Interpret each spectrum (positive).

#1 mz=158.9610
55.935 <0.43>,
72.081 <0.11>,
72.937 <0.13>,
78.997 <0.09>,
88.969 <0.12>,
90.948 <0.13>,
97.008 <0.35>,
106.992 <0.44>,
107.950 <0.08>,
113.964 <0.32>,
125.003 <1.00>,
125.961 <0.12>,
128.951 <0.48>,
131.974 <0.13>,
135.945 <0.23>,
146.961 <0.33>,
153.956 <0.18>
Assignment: Reads as inorganic or metal-containing ion. (p = 0.80). Eluted at 149 s.

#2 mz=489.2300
70.065 <0.65> (C4H8N+),
84.081 <0.04> (C5H10N+),
86.097 <0.50> (C5H12N+),
120.081 <0.20> (C8H10N+),
140.070 <0.04>,
185.092 <0.17> (C8H13N2O3+),
229.155 <1.00> (C11H21N2O3+),
230.158 <0.10>,
233.096 <0.05> (C17H13O+),
233.166 <0.11> (C14H21N2O+),
261.160 <0.04> (C15H21N2O2+)
Assignment: Ion formula probably C24H33N4O7+. A better scan would help confirm this. (p = 0.66). Eluted at 150 s.

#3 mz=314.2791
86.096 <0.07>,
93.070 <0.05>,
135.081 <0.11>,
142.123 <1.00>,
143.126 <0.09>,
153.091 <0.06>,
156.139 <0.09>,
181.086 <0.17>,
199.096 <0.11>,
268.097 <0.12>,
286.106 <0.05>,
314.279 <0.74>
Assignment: Ranked ion formulas (unconfirmed): C17H36N3O2+ (67% of fragment height). By mass alone: 156.139 C9H18NO+, 93.070 C7H9+, 86.096 C5H12N+. Eluted at 151 s.

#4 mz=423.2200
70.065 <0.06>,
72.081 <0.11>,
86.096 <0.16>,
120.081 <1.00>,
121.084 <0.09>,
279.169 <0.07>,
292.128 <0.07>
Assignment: By mass alone: 120.081 C8H10N+, 86.096 C5H12N+, 72.081 C4H10N+, 70.065 C4H8N+. Eluted at 151 s.

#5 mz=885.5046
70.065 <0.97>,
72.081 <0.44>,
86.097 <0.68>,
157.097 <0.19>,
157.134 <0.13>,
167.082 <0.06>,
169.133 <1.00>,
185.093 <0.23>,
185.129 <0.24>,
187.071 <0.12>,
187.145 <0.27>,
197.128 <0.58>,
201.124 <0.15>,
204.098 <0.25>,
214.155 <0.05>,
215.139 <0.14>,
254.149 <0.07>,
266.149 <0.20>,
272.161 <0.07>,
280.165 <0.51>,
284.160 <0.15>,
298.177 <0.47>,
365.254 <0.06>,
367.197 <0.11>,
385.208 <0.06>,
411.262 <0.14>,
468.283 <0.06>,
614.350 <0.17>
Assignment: By mass alone: 86.097 C5H12N+, 72.081 C4H10N+, 70.065 C4H8N+. Eluted at 152 s.

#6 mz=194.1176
58.066 <0.16> (C3H8N+ (loss of C8H8O2)),
59.049 <0.02> (C3H7O+ (loss of C8H9NO)),
107.049 <0.04> (C7H7O+ (loss of C4H9NO)),
124.112 <0.03> (C8H14N+ (loss of C3H2O2)),
135.044 <0.47> (C8H7O2+ (loss of C3H9N)),
136.047 <0.05>,
138.128 <0.04> (C9H16N+ (loss of C2O2)),
152.107 <0.02> (C9H14NO+ (loss of C2H2O)),
170.973 <0.02>,
173.012 <0.03>,
182.065 <0.07>,
183.072 <0.02>,
191.070 <0.04>,
194.118 <1.00> (C11H16NO2+ (precursor))
Assignment: Likely formula C11H15NO2 ([M+H]+, ion C11H16NO2+). (p = 0.89). Eluted at 155 s.

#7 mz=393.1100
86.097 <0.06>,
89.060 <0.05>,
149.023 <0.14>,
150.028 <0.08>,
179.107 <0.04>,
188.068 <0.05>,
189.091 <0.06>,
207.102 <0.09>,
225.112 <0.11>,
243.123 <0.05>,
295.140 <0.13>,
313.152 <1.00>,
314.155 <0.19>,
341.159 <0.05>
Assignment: Losses from the precursor: SO3 to 313.152. By mass alone: 89.060 C4H9O2+, 86.097 C5H12N+. Eluted at 158 s.

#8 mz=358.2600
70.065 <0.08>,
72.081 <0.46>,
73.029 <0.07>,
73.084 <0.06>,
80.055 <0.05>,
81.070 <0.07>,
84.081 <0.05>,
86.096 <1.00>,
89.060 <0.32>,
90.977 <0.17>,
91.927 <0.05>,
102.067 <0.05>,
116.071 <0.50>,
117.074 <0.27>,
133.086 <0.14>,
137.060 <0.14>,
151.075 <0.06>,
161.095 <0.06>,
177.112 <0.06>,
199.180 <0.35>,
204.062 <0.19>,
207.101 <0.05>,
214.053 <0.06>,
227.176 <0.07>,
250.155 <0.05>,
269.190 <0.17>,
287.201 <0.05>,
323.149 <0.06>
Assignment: Ranked ion formulas (unconfirmed): C19H36NO5+ (68% of fragment height). By mass alone: 116.071 C5H10NO2+, 89.060 C4H9O2+, 86.096 C5H12N+, 81.070 C6H9+, 73.029 C3H5O2+, 72.081 C4H10N+, 70.065 C4H8N+. Eluted at 159 s.

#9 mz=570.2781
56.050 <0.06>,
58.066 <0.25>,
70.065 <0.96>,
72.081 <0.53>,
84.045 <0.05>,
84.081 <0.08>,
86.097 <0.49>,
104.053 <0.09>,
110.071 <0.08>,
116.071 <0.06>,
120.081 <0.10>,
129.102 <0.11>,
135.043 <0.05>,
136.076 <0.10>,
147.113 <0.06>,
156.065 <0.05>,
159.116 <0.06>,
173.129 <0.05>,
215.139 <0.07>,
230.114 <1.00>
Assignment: Ranked ion formulas (unconfirmed): C28H41N3NaO8+ (93% of fragment height). By mass alone: 120.081 C8H10N+, 116.071 C5H10NO2+, 86.097 C5H12N+, 84.081 C5H10N+, 84.045 C4H6NO+, 72.081 C4H10N+, 70.065 C4H8N+, 58.066 C3H8N+, 56.050 C3H6N+. Eluted at 160 s.

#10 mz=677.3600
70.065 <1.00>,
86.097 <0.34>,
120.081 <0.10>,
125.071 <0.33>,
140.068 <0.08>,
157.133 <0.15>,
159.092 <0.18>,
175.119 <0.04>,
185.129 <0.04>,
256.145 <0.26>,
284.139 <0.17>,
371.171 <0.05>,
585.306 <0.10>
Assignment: By mass alone: 120.081 C8H10N+, 86.097 C5H12N+, 70.065 C4H8N+. Eluted at 160 s.

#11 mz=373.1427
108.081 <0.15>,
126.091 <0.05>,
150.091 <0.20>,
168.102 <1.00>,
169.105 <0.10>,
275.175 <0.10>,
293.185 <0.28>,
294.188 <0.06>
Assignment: Ranked ion formulas (unconfirmed): C16H25N2O6S+ (86% of fragment height). Losses from the precursor: SO3 to 293.185. By mass alone: 108.081 C7H10N+. Eluted at 160 s.

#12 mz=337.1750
124.076 <0.11> (C7H10NO+),
136.076 <0.08> (C8H10NO+),
164.071 <1.00> (C9H10NO2+ (loss of C8H15NO3)),
165.074 <0.10>,
182.081 <0.91> (C9H12NO3+ (loss of C8H13NO2)),
183.085 <0.10>
Assignment: Ion formula probably C17H25N2O5+. Another ion of the same compound would help confirm this. (p = 0.76). Eluted at 161 s.

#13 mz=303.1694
124.076 <0.22> (C7H10NO+ (loss of C10H13NO2)),
180.102 <1.00> (C10H14NO2+ (loss of C7H9NO)),
181.105 <0.11>,
303.170 <0.04> (C17H23N2O3+ (precursor))
Assignment: Ion formula probably C17H23N2O3+. (p = 0.53). Eluted at 162 s.

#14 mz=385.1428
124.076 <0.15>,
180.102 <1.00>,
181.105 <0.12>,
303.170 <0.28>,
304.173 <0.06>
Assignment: Ranked ion formulas (unconfirmed): C17H25N2O6S+ (91% of fragment height). Eluted at 162 s.

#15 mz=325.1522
146.058 <0.21> (C7H9NNaO+ (loss of C10H13NO2)),
202.084 <1.00> (C10H13NNaO2+ (loss of C7H9NO)),
203.087 <0.08>,
325.153 <0.12> (C17H22N2NaO3+ (precursor))
Assignment: Likely formula C17H22N2O3 ([M+Na]+, ion C17H22N2NaO3+). (p = 0.72). Eluted at 162 s.

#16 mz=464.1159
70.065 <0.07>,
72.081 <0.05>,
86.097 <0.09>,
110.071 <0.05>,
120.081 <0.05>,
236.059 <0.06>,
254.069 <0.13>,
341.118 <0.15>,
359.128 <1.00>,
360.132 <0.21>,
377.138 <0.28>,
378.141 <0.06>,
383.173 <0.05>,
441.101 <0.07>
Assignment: By mass alone: 120.081 C8H10N+, 86.097 C5H12N+, 70.065 C4H8N+. Eluted at 162 s.

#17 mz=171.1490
55.055 <0.07> (C4H7+ (loss of C5H12N2O)),
72.045 <0.42> (C3H6NO+ (loss of C6H13N)),
72.081 <0.09> (C4H10N+ (loss of C5H9NO)),
83.086 <0.13> (C6H11+ (loss of C3H8N2O)),
86.096 <0.06> (C5H12N+ (loss of C4H7NO)),
88.953 <0.27>,
89.071 <0.61> (C3H9N2O+ (loss of C6H10)),
89.940 <0.08>,
97.101 <0.05> (C7H13+ (loss of C2H6N2O)),
100.112 <0.95> (C6H14N+ (loss of C3H5NO)),
101.115 <0.09>,
107.950 <0.09>,
113.107 <0.21> (C6H13N2+ (loss of C3H6O)),
125.961 <0.09>,
130.061 <0.28>,
130.966 <0.29>,
142.146 <1.00>,
143.150 <0.11>,
148.019 <0.06>,
148.977 <0.48>,
171.149 <0.87> (C9H19N2O+ (precursor))
Assignment: Likely formula C9H18N2O ([M+H]+, ion C9H19N2O+). (p = 0.89). Eluted at 164 s.
Structure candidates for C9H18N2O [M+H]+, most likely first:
- 3-Cyclohexyl-1,1-dimethylurea, CN(C)C(=O)NC1CCCCC1 (32%)
- 1-Cyclohexyl-3-ethylurea, CCNC(=O)NC1CCCCC1 (4%)
- not listed (64%)

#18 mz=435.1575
55.998 <0.02>,
70.066 <0.11> (C4H8N+),
71.086 <0.03> (C5H11+),
72.081 <0.13> (C4H10N+),
78.890 <0.03>,
81.070 <0.03> (C6H9+),
83.102 <0.02>,
86.096 <0.24> (C5H12N+),
87.077 <0.03>,
88.039 <0.11> (C3H6NO2+),
91.926 <0.03>,
103.025 <0.03>,
107.085 <0.03> (C8H11+),
120.081 <0.06> (C8H10N+),
129.103 <0.03> (C6H13N2O+),
136.075 <0.03> (C8H10NO+),
141.883 <0.03>,
149.023 <0.14> (C8H5O3+),
203.969 <0.03>,
274.107 <0.05>,
305.092 <0.06> (C13H18N2NaO3S+ (loss of C6H10O3)),
371.219 <0.03>,
435.156 <1.00> (C19H28N2NaO6S+ (precursor))
Assignment: Likely formula C19H28N2O6S ([M+Na]+, ion C19H28N2NaO6S+). A better scan would help confirm this. (p = 0.77). Eluted at 165 s.
Structure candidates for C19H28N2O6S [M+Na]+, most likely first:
- CC(C)(CO)C(O)C(=O)NCCC(=O)NCCSC(=O)C(O)c1ccccc1 (in silico) (12%)
- CC(C)(CO)C(O)C(=O)NCCC(=O)NCCSC(=O)Cc1ccc(O)cc1 (in silico) (3%)
- not listed (85%)

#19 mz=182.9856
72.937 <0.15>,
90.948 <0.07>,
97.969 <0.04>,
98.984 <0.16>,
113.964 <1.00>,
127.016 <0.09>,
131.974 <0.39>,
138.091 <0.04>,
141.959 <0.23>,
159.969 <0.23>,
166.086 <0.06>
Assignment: Reads as inorganic or metal-containing ion. (p = 0.80). Eluted at 165 s.

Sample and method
Organism: Mus musculus
Acquired on: Q Exactive
Preparation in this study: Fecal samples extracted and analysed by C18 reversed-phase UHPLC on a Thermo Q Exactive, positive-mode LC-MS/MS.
Time: before sleep disruption
Medium: high-fat diet
Latitude and longitude as deposited: 42.06 N, 87.67 W
Treatment: control (no sleep disruption)
Method: C18 RP UHPLC, Q Exactive, positive mode
Strain: C57BL/6N
Material: feces
Dataset: ONR MouseStudy
MassIVE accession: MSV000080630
